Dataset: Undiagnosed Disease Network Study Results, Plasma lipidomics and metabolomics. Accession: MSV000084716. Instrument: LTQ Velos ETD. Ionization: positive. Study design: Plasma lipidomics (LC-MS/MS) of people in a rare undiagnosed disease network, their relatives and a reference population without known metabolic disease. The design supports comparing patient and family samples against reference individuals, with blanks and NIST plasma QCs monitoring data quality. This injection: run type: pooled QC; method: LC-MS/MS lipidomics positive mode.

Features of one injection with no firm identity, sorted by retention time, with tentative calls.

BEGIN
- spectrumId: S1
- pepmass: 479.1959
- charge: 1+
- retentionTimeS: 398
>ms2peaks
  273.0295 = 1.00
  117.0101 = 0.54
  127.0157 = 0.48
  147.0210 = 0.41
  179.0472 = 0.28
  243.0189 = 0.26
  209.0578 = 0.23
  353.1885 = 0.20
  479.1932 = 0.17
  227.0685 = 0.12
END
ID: C21H37O8P2+; most likely C21H36O8P2 as [M+H]+. No structure assigned.
Chance of each structure for C21H36O8P2 [M+H]+: COP(=O)(OC)OCC1(CO)COP(Oc2ccc(C(C)(C)C)cc2C(C)(C)C)OC1 (in silico) 13%; other 87%
Peaks: 127.0157: C2H8O4P+; 147.0210: C5H8O3P+; 179.0472: C6H12O4P+; 209.0578: C7H14O5P+; 243.0189: C6H13O6P2+; 273.0295: C7H15O7P2+; 353.1885: C19H30O4P+; 479.1932: C21H37O8P2+ (precursor)

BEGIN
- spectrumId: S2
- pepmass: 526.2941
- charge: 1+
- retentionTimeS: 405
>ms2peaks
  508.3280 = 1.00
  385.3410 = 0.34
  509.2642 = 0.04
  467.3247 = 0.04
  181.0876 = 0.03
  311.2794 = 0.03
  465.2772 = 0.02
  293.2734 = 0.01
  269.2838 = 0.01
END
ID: The ion is C27H45NO7P+. A better scan would help confirm this.

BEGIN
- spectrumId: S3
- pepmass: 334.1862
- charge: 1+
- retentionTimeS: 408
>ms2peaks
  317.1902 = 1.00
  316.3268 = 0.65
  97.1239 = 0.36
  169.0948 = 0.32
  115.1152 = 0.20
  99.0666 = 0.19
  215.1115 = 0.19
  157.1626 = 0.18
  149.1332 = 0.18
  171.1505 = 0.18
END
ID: The ion is C15H28NO7+. A better scan would help confirm this.

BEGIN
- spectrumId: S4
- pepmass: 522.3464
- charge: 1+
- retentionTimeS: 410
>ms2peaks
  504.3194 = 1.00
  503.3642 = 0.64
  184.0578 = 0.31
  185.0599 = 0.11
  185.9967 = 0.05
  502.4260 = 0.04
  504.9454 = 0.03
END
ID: The ion is C26H51NO7P+. The selected precursor is its M+2 isotope peak.

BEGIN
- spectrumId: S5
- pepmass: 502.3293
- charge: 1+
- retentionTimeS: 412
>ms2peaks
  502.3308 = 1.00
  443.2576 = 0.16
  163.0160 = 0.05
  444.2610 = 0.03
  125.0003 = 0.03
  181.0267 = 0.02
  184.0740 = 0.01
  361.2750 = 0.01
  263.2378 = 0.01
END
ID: Ion formula probably C26H49NO6P+.
Peaks: 125.0003: C2H6O4P+; 163.0160: C5H8O4P+; 181.0267: C5H10O5P+; 184.0740: C5H15NO4P+; 361.2750: C23H37O3+; 443.2576: C23H40O6P+; 502.3308: C26H49NO6P+ (precursor)

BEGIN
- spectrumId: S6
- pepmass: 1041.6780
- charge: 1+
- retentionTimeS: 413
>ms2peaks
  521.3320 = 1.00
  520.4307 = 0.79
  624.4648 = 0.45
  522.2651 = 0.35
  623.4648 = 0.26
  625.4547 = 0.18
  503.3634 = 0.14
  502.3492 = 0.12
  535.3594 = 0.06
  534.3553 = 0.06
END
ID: Ion formula probably C52H101N2O14P2+. The selected precursor is its M+2 isotope peak.

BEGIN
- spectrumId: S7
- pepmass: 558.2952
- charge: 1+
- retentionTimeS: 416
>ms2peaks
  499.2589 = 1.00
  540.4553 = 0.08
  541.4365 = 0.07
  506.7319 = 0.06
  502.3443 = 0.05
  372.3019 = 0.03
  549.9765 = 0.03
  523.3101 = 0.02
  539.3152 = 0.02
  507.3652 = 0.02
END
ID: Likely the lipid LPC 18:2 (C26H50NO7P, [M+K]+). Another ion of the same compound would help confirm this.
Peaks: 499.2589: C24H45KO6P+

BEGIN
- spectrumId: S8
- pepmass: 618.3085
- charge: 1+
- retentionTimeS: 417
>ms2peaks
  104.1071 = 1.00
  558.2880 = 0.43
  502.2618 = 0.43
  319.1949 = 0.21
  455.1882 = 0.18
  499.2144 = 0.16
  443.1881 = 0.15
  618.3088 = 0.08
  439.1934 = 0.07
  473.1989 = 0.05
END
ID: Precursor loses C2H4O2 to 558.2880. By mass alone: 104.1071 C5H14NO+. Commonly read as 104.1071 (choline), though other structures fit.

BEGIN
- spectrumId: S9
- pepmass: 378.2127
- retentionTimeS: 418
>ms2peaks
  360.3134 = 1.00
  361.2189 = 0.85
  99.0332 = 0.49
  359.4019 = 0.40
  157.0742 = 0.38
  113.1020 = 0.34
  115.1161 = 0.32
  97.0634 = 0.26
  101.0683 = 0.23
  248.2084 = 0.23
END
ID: Ion formula probably C17H32NO8+. A better scan would help confirm this.

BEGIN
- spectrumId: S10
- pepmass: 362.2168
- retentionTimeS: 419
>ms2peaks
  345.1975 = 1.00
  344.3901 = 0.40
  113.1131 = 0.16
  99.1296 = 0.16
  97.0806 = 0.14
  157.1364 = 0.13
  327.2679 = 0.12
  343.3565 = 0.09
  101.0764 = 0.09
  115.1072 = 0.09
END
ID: The ion is C17H32NO7+. A better scan would help confirm this.

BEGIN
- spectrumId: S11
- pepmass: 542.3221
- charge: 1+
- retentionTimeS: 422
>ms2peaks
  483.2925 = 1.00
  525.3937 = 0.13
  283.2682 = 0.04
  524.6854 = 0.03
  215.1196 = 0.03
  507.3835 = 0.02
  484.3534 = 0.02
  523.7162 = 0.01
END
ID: The ion is C26H50NNaO7P+. A better scan would help confirm this. Some main peaks are unassigned, so the spectrum may be mixed.

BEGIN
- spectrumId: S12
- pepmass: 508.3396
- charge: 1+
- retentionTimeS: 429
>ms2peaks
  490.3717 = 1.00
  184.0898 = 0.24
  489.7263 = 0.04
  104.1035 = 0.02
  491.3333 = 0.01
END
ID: Ion formula probably C25H51NO7P+. A better scan would help confirm this. Some main peaks are unassigned, so the spectrum may be mixed.

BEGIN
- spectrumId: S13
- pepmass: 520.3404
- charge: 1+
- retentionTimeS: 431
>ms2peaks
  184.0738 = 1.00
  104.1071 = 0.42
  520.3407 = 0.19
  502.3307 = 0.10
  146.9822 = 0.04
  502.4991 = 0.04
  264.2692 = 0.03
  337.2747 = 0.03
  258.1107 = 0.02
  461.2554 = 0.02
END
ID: C26H51NO7P+; most likely C26H50NO7P as [M+H]+. No structure assigned. Class: Glycerophospholipids.
Peaks: 104.1071: C5H14NO+; 184.0738: C5H15NO4P+; 502.3307: C26H49NO6P+; 520.3407: C26H51NO7P+ (precursor)

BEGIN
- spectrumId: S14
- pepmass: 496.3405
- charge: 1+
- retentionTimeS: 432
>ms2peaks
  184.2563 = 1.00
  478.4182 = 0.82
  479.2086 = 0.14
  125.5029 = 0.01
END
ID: Ion formula probably C24H51NO7P+. Some main peaks are unassigned, so the spectrum may be mixed.

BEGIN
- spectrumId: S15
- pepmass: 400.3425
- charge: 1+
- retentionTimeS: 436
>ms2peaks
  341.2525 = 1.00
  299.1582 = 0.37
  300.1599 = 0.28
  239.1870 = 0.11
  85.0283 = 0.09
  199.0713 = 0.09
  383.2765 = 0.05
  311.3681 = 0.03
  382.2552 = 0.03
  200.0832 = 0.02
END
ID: Ion formula probably C23H46NO4+.
